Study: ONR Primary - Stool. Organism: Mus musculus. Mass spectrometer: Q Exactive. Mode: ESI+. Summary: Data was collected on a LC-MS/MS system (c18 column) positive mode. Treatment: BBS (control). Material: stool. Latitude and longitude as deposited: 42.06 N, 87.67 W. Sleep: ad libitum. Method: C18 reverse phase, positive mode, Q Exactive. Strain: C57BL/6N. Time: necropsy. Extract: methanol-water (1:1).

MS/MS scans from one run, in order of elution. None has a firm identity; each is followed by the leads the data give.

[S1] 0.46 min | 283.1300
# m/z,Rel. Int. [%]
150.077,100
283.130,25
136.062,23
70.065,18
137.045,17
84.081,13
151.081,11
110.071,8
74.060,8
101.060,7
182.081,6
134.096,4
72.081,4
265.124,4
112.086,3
Tentative composition C13H19N2O5+. A better scan would help confirm this.

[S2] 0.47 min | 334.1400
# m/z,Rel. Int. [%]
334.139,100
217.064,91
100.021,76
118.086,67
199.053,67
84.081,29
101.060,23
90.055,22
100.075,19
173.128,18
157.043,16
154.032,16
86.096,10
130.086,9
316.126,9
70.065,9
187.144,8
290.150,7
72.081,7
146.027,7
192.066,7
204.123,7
Tentative composition C16H20N3O5+. A better scan would help confirm this.

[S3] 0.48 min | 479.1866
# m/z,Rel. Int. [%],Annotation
138.055,100,C7H8NO2+
204.086,39,C8H14NO5+
186.076,35,C8H12NO4+
168.065,34,C8H10NO3+
126.055,19,C6H8NO2+
144.065,13,C6H10NO3+
98.060,4,C5H8NO+
458.554,4,
288.251,4,
325.997,3,
103.016,3,
72.081,3,
Likely (NAG)(NAM)-None, CC(=O)NC1C(OC2C(CO)OC(O)C(NC(C)=O)C2OC(C)C(=O)O)OC(CO)C(O)C1O or a close isomer (C19H32N2O13, [M+H-H2O]+). Likely class: Organooxygen compounds. Estimated probability 0.82.
Ranked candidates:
- 0.48 (NAG)(NAM)-None, CC(=O)NC1C(OC2C(CO)OC(O)C(NC(C)=O)C2OC(C)C(=O)O)OC(CO)C(O)C1O as [M+H-H2O]+
- 0.07 (NAG)(anNAM)-None, CC(=O)NC1C(OC2C3COC(O3)C(NC(C)=O)C2OC(C)C(=O)O)OC(CO)C(O)C1O as [M+H]+
- 0.07 beta-MurNAc-(1->4)-GlcpNAc, CC(=O)NC1C(O)OC(CO)C(OC2OC(CO)C(O)C(OC(C)C(=O)O)C2NC(C)=O)C1O as [M+H-H2O]+
- 0.03 CC(=O)NC1C(OC(=O)C(C)OC2C(O)C(CO)OC(O)C2NC(C)=O)OC(CO)C(O)C1O as [M+H-H2O]+
- 0.35 none of these

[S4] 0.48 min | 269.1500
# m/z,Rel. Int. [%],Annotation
269.149,100,C13H21N2O4+ (precursor)
136.061,39,
84.081,27,C5H10N+ (C8H11NO4 lost)
153.041,26,
152.070,24,C8H10NO2+ (C5H11NO2 lost)
110.071,24,
70.065,22,C4H8N+ (C9H13NO4 lost)
169.097,21,C8H13N2O2+ (C5H8O2 lost)
101.060,16,C5H9O2+ (C8H12N2O2 lost)
69.045,15,C3H5N2+
156.077,15,
168.066,13,C8H10NO3+ (C5H11NO lost)
124.076,13,C7H10NO+ (C6H11NO3 lost)
152.056,11,
207.112,6,C11H15N2O2+ (C2H6O2 lost)
55.055,6,C4H7+
87.044,6,C4H7O2+ (C9H14N2O2 lost)
140.070,5,C7H10NO2+ (C6H11NO2 lost)
120.081,5,C8H10N+ (C5H11NO4 lost)
251.102,4,
137.065,4,
250.155,4,
Ion C13H21N2O4+, likely [M+H]+ of C13H20N2O4; structure open. A better scan would help confirm this. Estimated probability 0.72.
Ranked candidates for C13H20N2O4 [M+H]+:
- 0.39 Cc1ncc(CO)c(CNC(C(=O)O)C(C)C)c1O
- 0.61 none of these

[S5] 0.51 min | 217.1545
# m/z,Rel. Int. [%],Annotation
200.128,100,C10H18NO3+ (NH3 lost)
72.081,67,C4H10N+ (C6H11NO3 lost)
154.122,20,C9H16NO+ (CH5NO2 lost)
100.075,16,C5H10NO+ (C5H11NO2 lost)
118.086,11,C5H12NO2+ (C5H9NO lost)
217.155,11,C10H21N2O3+ (precursor)
116.070,6,C5H10NO2+ (C5H11NO lost)
98.096,6,C6H12N+ (C4H9NO3 lost)
86.096,6,C5H12N+ (C5H9NO3 lost)
70.065,6,C4H8N+ (C6H13NO3 lost)
174.102,4,
84.081,4,
55.055,3,
56.050,3,
[M+H]+ of C10H20N2O3; best candidate, uncertain: 2-(5-aminopentanoylamino)-3-methylbutanoic acid, CC(C)C(NC(=O)CCCCN)C(=O)O. Estimated probability 0.60.
Ranked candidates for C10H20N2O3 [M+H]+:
- 0.60 2-(5-aminopentanoylamino)-3-methylbutanoic acid, CC(C)C(NC(=O)CCCCN)C(=O)O
- 0.05 2-(5-aminopentanoylamino)pentanoic acid, CCCC(NC(=O)CCCCN)C(=O)O
- 0.35 none of these

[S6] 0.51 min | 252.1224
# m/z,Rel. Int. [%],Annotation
234.112,100,C13H16NO3+ (H2O lost)
136.062,46,
132.080,40,C9H10N+ (C4H8O4 lost)
252.124,36,C13H18NO4+ (precursor)
137.046,35,
120.081,28,C8H10N+ (C5H8O4 lost)
152.071,26,C8H10NO2+ (C5H8O2 lost)
154.047,26,
101.060,14,C5H9O2+ (C8H9NO2 lost)
84.081,12,C5H10N+ (C8H8O4 lost)
144.081,12,C10H10N+ (C3H8O4 lost)
70.065,8,C4H8N+ (C9H10O4 lost)
234.089,6,
55.055,5,C4H7+ (C9H11NO4 lost)
134.096,5,C9H12N+ (C4H6O4 lost)
162.091,5,C10H12NO+ (C3H6O3 lost)
99.044,5,C5H7O2+ (C8H11NO2 lost)
110.071,5,
162.078,5,
130.087,4,C6H12NO2+ (C7H6O2 lost)
105.070,4,C8H9+ (C5H9NO4 lost)
117.055,4,
Ion C13H18NO4+, likely [M+H]+ of C13H17NO4; structure open. Estimated probability 0.81.

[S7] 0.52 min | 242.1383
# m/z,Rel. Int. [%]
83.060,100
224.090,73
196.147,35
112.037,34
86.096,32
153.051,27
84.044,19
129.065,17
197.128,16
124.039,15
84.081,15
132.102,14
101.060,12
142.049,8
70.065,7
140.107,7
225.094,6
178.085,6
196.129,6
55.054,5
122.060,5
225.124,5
Composition C12H20NO4+; not identified further. A better scan would help confirm this.

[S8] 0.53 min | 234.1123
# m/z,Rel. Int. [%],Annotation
234.112,100,C13H16NO3+ (precursor)
74.060,93,C3H8NO+ (C10H8O2 lost)
132.081,76,C9H10N+ (C4H6O3 lost)
132.102,30,
86.096,27,C5H12N+ (C8H4O3 lost)
144.080,21,C10H10N+ (C3H6O3 lost)
187.144,18,
105.070,17,C8H9+ (C5H7NO3 lost)
120.081,17,C8H10N+ (C5H6O3 lost)
132.011,11,
134.096,10,C9H12N+ (C4H4O3 lost)
56.050,10,C3H6N+ (C10H10O3 lost)
130.064,9,C9H8N+ (C4H8O3 lost)
162.091,7,C10H12NO+ (C3H4O2 lost)
91.054,7,C7H7+ (C6H9NO3 lost)
70.065,4,C4H8N+ (C9H8O3 lost)
85.028,4,C4H5O2+ (C9H11NO lost)
75.064,3,
Tentative composition C13H16NO3+. Estimated probability 0.52.

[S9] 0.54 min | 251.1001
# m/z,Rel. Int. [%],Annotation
251.100,100,C10H16N2NaO4+ (precursor)
154.047,33,C5H9NNaO3+ (C5H7NO lost)
234.112,16,
137.046,7,C7H7NO2+•
232.117,7,
132.081,6,C9H10N+ (CH6NNaO4 lost)
101.059,6,C5H9O2+ (C5H7N2NaO2 lost)
84.081,6,C5H10N+ (C5H6NNaO4 lost)
136.061,5,
120.080,4,C8H10N+ (C2H6NNaO4 lost)
152.070,2,C8H10NO2+ (C2H6NNaO2 lost)
144.081,2,
207.113,2,
134.097,1,C9H12N+ (CH4NNaO4 lost)
148.112,1,
55.055,1,
196.096,1,
223.154,1,
Tentative composition C10H16N2NaO4+. Estimated probability 0.66.

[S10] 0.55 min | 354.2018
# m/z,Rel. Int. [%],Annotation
354.202,100,C17H28N3O5+ (precursor)
291.170,58,C16H23N2O3+ (CH5NO2 lost)
309.179,13,C16H25N2O4+ (CH3NO lost)
84.081,8,C5H10N+
70.065,4,C4H8N+
225.122,4,C11H17N2O3+ (C6H11NO2 lost)
147.058,3,
162.070,3,
254.149,3,C12H20N3O3+ (C5H8O2 lost)
342.884,2,
208.060,2,
335.115,2,
130.087,2,
110.071,2,
Tentative composition C17H28N3O5+. Another ion of the same compound would help confirm this. Estimated probability 0.51.

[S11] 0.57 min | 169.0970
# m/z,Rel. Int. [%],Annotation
151.086,100,C8H11N2O+ (H2O lost)
169.097,78,C8H13N2O2+ (precursor)
109.076,74,C6H9N2+ (C2H4O2 lost)
128.951,68,
146.961,51,
124.075,41,C7H10NO+ (CH3NO lost)
70.065,22,C4H8N+ (C4H5NO2 lost)
125.071,22,C6H9N2O+ (C2H4O lost)
142.085,17,C7H12NO2+ (HCN lost)
88.968,11,
121.076,10,C7H9N2+ (CH4O2 lost)
152.070,9,C8H10NO2+ (NH3 lost)
126.055,9,C6H8NO2+ (C2H5N lost)
96.080,9,C6H10N+ (C2H3NO2 lost)
120.080,8,
133.076,8,C8H9N2+ (2 H2O lost)
96.044,8,C5H6NO+ (C3H7NO lost)
109.028,7,C6H5O2+ (C2H8N2 lost)
108.081,6,C7H10N+ (CH3NO2 lost)
84.081,6,C5H10N+ (C3H3NO2 lost)
154.942,6,
153.982,5,
Ion C8H13N2O2+, likely [M+H]+ of C8H12N2O2; structure open. Estimated probability 0.81.

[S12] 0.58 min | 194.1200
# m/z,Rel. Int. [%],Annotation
194.117,100,C11H16NO2+ (precursor)
135.044,68,C8H7O2+ (C3H9N lost)
58.066,18,C3H8N+ (C8H8O2 lost)
188.924,10,
170.914,3,
136.047,2,
107.049,2,
Ion C11H16NO2+, likely [M+H]+ of C11H15NO2; structure open. Estimated probability 0.90.
Ranked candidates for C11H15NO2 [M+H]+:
- 0.30 Butyl 4-aminobenzoate, CCCCOC(=O)c1ccc(N)cc1
- 0.07 pentyl pyridine-4-carboxylate, CCCCCOC(=O)c1ccncc1
- 0.63 none of these

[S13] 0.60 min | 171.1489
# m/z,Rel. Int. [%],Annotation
171.149,100,C9H19N2O+ (precursor)
86.096,96,C5H12N+ (C4H7NO lost)
89.071,93,C3H9N2O+ (C6H10 lost)
72.045,78,C3H6NO+ (C6H13N lost)
148.977,61,
130.966,33,
83.085,15,C6H11+ (C3H8N2O lost)
125.961,13,
70.065,12,C4H8N+ (C5H11NO lost)
72.081,11,C4H10N+ (C5H9NO lost)
89.939,8,
55.055,8,C4H7+ (C5H12N2O lost)
116.050,8,
116.972,7,
110.060,6,
54.927,6,
50.021,5,
[M+H]+ of C9H18N2O; best candidate, uncertain: 3-Cyclohexyl-1,1-dimethylurea, CN(C)C(=O)NC1CCCCC1. Estimated probability 0.56.
Ranked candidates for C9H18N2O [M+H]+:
- 0.56 3-Cyclohexyl-1,1-dimethylurea, CN(C)C(=O)NC1CCCCC1
- 0.44 none of these

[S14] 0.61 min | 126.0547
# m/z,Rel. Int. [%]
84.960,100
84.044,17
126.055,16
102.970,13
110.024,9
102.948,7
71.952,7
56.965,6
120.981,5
Composition C6H8NO2+; not identified further. A better scan would help confirm this. Some main peaks are unassigned, so the spectrum may be mixed.

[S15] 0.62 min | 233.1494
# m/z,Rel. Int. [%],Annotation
74.060,100,C3H8NO+ (C7H13NO3 lost)
86.096,26,C5H12N+ (C5H9NO4 lost)
132.102,23,C6H14NO2+ (C4H7NO2 lost)
187.144,15,C9H19N2O2+ (CH2O2 lost)
132.081,14,C9H10N+ (CH11NO4 lost)
233.150,10,C10H21N2O4+ (precursor)
56.050,7,C3H6N+ (C7H15NO4 lost)
Ion C10H21N2O4+, likely [M+H]+ of C10H20N2O4; structure open. Estimated probability 0.99.
Ranked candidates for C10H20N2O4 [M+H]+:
- 0.30 Threonylleucine, CC(C)CC(NC(=O)C(N)C(C)O)C(=O)O
- 0.10 Thr-Ile, CCC(C)C(NC(=O)C(N)C(C)O)C(=O)O
- 0.60 none of these

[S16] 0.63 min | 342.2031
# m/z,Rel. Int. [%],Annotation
342.202,100,C16H28N3O5+ (precursor)
110.071,71,C5H8N3+
156.077,27,C6H10N3O2+ (C10H18O3 lost)
296.196,27,C15H26N3O3+ (CH2O2 lost)
70.065,7,C4H8N+
95.060,5,C5H7N2+
116.071,5,C5H10NO2+
84.081,5,C5H10N+
251.740,5,
274.169,4,
241.243,4,
184.059,4,
112.086,4,C5H10N3+
59.947,4,
Ion C16H28N3O5+, likely [M+H]+ of C16H27N3O5; structure open. Estimated probability 0.87.
Ranked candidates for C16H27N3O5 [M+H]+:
- 0.16 O=C(CC(O)CCCCCCCO)NC(Cc1cnc[nH]1)C(=O)O (in silico)
- 0.84 none of these

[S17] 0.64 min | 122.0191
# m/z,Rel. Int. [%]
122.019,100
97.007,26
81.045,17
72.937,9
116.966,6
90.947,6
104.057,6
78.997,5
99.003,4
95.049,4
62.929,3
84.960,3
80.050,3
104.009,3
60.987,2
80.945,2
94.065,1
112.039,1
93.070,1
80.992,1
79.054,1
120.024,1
Losses from the precursor: H2O to 104.009.

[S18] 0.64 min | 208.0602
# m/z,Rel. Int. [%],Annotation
162.055,100,C9H8NO2+ (CH2O2 lost)
108.081,46,C7H10N+ (C3O4 lost)
208.061,13,C10H10NO4+ (precursor)
149.059,10,C9H9O2+ (CHNO2 lost)
101.059,10,
55.054,9,C4H7+ (C6H3NO4 lost)
162.091,8,
202.940,8,
107.049,7,C7H7O+ (C3H3NO3 lost)
196.978,7,
133.856,7,
134.068,6,
74.991,6,
59.059,6,
165.038,5,
164.071,5,C9H10NO2+ (CO2 lost)
Ion C10H10NO4+, likely [M+H]+ of C10H9NO4; structure open. Estimated probability 0.89.

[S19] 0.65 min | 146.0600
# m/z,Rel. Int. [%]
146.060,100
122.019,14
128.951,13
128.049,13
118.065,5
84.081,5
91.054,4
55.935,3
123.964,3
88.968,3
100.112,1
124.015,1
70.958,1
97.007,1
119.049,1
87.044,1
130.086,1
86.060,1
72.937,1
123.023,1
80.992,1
Composition C9H8NO+; not identified further.

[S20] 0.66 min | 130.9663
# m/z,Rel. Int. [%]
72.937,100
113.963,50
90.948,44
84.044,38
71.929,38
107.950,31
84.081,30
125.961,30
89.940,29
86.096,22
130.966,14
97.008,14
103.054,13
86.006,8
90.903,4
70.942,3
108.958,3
Reads as inorganic or metal-containing ion. Estimated probability 0.80.

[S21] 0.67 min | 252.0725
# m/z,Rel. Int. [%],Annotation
252.072,100,C9H10N5O4+ (precursor)
162.077,86,C7H8N5+ (C2H2O4 lost)
136.062,48,C5H6N5+ (C4H4O4 lost)
234.113,46,
192.050,34,C7H6N5O2+ (C2H4O2 lost)
188.056,28,C8H6N5O+ (CH2O2 + H2O lost)
234.062,27,C9H8N5O3+ (H2O lost)
137.045,11,C5H5N4O+ (C4H5NO3 lost)
206.067,10,C8H8N5O2+ (CH2O2 lost)
112.076,10,C6H10NO+ (C3N4O3 lost)
120.081,10,
154.047,9,
84.080,6,
141.163,6,
140.069,6,
70.065,6,
122.161,5,
[M+H]+ of C9H9N5O4; best candidate, uncertain: 2-(9H-purin-6-ylamino)butanedioic acid, O=C(O)CC(Nc1ncnc2[nH]cnc12)C(=O)O. Estimated probability 0.51.
Ranked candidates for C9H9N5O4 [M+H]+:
- 0.51 2-(9H-purin-6-ylamino)butanedioic acid, O=C(O)CC(Nc1ncnc2[nH]cnc12)C(=O)O
- 0.05 O=C(O)CC(N=c1ncnc2[nH][nH]cc1-2)C(=O)O (in silico)
- 0.44 none of these

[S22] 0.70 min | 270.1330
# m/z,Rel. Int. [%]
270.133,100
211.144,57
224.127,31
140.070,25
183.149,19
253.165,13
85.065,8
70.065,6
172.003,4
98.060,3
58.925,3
Tentative composition C13H20NO5+. A better scan would help confirm this.
